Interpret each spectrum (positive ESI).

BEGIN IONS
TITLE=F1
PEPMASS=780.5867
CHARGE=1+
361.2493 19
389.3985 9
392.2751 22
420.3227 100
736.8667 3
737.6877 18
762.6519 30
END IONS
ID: Tentative composition C45H83NO7P+. Estimated probability 0.82. RT = 61.0 min.
Assigned peaks: 361.2493 C19H38O4P+ | 420.3227 C22H47NO4P+

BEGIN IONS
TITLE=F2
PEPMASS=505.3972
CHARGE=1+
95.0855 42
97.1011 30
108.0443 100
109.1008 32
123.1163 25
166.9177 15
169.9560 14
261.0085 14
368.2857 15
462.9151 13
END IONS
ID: Tentative composition C30H53N2O4+. Estimated probability 0.55. RT = 60.8 min.
Assigned peaks: 95.0855 C7H11+ | 97.1011 C7H13+ | 108.0443 C6H6NO+ | 109.1008 C8H13+ | 123.1163 C9H15+

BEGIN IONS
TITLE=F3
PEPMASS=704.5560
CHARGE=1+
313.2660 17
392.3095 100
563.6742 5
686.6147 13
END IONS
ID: Composition C39H79NO7P+; not identified further. A better scan would help confirm this. RT = 60.8 min

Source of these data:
Sample origin: Mus musculus
Acquired on: LTQ Orbitrap Velos
Strain: C57BL/6J
Time: 4 days
Treatment: mock (PBS)
Extract: MPLEx chloroform/methanol, lipid phase
Method: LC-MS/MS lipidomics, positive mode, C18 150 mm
Material: brain cortex
Study: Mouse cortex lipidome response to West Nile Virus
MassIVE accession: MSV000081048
